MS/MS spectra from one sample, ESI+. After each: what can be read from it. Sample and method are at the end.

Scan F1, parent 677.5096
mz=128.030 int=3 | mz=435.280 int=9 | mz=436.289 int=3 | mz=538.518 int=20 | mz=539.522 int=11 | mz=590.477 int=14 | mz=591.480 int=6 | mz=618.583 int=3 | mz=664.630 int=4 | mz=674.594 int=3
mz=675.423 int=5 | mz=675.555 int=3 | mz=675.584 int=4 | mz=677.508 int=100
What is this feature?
Likely formula C37H70N2O7 ([M+Na]+, ion C37H70N2NaO7+). Class: Carboxylic acids and derivatives. This scan alone may not settle the call. Estimated probability 0.88. RT 10.0 min.
Structure candidates for C37H70N2O7 [M+Na]+, most likely first: CC(C)CCCCCCCCCCCC(=O)OC(CCCCCCCCCCCC(C)C)CC(=O)NCC(=O)NC(CO)C(=O)O (39%); NAGlySer 15:0/17:0, CCCCCCCCCCCCCCC(=O)OC(CCCCCCCC)CCCCCCCC(=O)NCC(=O)NC(CO)C(=O)O (6%); CCCC(C)CCCCCCCCCC(CC(=O)NCC(=O)NC(CO)C(=O)O)OC(=O)CCCCCCCCCCCC(C)C (4%); something else (51%)

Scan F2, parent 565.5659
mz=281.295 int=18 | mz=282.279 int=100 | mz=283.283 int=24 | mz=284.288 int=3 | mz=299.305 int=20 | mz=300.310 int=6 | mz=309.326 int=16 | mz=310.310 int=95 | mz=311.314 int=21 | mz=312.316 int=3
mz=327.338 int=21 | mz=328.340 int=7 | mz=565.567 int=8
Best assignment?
Likely N-[2-(hexadecanoylamino)ethyl]octadecanamide, CCCCCCCCCCCCCCCCCC(=O)NCCNC(=O)CCCCCCCCCCCCCCC or a close isomer (C36H72N2O2, [M+H]+). Class: Fatty Acyls. Estimated probability 0.73. RT 9.5 min.
Structure candidates for C36H72N2O2 [M+H]+, most likely first: N-[2-(hexadecanoylamino)ethyl]octadecanamide, CCCCCCCCCCCCCCCCCC(=O)NCCNC(=O)CCCCCCCCCCCCCCC (73%); something else (27%)

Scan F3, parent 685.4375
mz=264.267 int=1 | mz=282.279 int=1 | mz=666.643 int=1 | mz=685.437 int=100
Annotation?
Ion formula probably C42H63NaO4P+. This ion alone may not settle the call. RT 10.9 min.

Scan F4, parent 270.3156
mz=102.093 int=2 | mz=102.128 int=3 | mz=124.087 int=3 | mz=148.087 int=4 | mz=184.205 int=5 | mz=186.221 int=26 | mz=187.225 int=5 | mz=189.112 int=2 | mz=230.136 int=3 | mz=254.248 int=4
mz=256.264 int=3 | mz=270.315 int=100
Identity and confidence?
Ion formula C18H40N+; adduct and structure open. Class: Organonitrogen compounds. This scan alone may not settle the call. Estimated probability 0.98. RT 12.1 min.

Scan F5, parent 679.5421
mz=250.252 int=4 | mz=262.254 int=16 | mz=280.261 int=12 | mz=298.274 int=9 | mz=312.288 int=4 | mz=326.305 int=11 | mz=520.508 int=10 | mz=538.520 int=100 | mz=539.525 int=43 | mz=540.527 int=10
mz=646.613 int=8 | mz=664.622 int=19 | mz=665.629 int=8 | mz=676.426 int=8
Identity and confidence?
Losses from the precursor: C2H8NO4P to 538.520. Assigned ions: 326.305 C20H40NO2+, 280.261 C18H34NO+. Likely the lipid PE-Cer 34:0;O3 (C36H75N2O7P, [M+H]+). Estimated probability 0.73. RT 9.6 min.

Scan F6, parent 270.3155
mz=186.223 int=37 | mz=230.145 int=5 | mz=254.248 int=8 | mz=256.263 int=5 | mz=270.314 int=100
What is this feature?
Ion formula C18H40N+; adduct and structure open. This scan alone may not settle the call. RT 10.7 min.

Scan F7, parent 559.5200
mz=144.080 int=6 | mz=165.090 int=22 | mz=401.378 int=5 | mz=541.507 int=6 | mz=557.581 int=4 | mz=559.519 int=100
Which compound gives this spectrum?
Losses from the precursor: H2O to 541.507. Ion formula probably C34H68N2NaO2+. This ion alone may not settle the call. Estimated probability 0.69. RT 10.7 min.

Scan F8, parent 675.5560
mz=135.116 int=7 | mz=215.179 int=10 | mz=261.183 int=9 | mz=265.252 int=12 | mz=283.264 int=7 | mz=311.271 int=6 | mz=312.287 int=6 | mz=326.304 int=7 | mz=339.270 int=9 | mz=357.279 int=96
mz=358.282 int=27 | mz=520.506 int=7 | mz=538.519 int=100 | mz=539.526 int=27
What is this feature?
Ion formula probably C42H75O6+. This scan alone may not settle the call. RT 9.5 min.

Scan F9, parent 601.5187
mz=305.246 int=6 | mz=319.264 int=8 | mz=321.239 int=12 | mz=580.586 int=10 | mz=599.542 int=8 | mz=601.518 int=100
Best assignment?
Ion formula probably C37H70NaO4+. This scan alone may not settle the call. RT 10.2 min.

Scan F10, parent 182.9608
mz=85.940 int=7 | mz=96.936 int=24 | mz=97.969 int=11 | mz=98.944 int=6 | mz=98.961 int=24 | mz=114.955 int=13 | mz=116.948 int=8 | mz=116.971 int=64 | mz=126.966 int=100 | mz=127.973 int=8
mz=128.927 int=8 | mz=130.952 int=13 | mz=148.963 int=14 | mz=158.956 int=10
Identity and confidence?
Likely inorganic or metal-containing ion. Estimated probability 0.80. RT 12.2 min.

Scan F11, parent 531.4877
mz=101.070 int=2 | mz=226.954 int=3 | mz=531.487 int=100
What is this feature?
Ion formula probably C32H64N2NaO2+. This ion alone may not settle the call. RT 10.4 min.

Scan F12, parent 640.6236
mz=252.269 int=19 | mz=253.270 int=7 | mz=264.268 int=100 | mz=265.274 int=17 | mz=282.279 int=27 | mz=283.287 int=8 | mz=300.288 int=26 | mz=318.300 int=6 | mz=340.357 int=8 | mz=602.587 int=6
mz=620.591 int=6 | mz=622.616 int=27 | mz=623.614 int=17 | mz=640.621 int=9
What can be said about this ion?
Fragments: 340.357 C22H46NO+, 300.288 C18H38NO2+, 282.279 C18H36NO+, 264.268 C18H34N+. Tentatively the lipid Cer 40:0;O3 (C40H81NO4, [M+H]+). Estimated probability 0.64. RT 10.1 min.

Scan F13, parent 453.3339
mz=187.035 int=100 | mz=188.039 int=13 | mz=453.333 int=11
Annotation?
Ion formula probably C28H46NaO3+. Estimated probability 0.58. RT 9.8 min.
Structure candidates for C28H46O3 [M+Na]+, most likely first: Cc1c(O)cc2c(c1C=O)OC(C)(CCCC(C)CCCC(C)CCCC(C)C)CC2 (11%); Cc1cc(O)c(C=O)c2c1OC(C)(CCCC(C)CCCC(C)CCCC(C)C)CC2 (10%); CC(=O)c1c(O)ccc2c1OC(C)(CCCC(C)CCCC(C)CCCC(C)C)CC2 (6%); CC(=O)c1cc2c(cc1O)OC(C)(CCCC(C)CCCC(C)CCCC(C)C)CC2 (4%); something else (69%)

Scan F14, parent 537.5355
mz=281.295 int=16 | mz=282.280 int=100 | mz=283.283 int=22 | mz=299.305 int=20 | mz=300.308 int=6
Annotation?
[M+H]+ of C34H68N2O2; a weak lead is N-[2-(hexadecanoylamino)ethyl]hexadecanamide, CCCCCCCCCCCCCCCC(=O)NCCNC(=O)CCCCCCCCCCCCCCC or something close to it. Estimated probability 0.68. RT 11.3 min.
Structure candidates for C34H68N2O2 [M+H]+, most likely first: N-[2-(hexadecanoylamino)ethyl]hexadecanamide, CCCCCCCCCCCCCCCC(=O)NCCNC(=O)CCCCCCCCCCCCCCC (68%); something else (32%)

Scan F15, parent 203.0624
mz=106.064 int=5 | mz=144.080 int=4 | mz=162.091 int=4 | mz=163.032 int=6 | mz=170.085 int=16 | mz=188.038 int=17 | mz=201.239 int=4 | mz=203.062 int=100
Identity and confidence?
Likely formula C11H10N2S ([M+H]+, ion C11H11N2S+). This scan alone may not settle the call. Estimated probability 0.80. RT 12.0 min.

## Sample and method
Organism or sample type: Homo sapiens
Instrument: maXis
Preparation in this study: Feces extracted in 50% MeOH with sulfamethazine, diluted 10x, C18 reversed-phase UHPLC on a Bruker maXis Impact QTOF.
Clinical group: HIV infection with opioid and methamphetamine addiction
Treatment: no buffer
Extract: 50% methanol
Method: C18 RP-UHPLC, Bruker maXis Impact
Material: feces
Project: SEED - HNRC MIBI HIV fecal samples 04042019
Keywords: CMI, SEED, HIV, fecal, Human
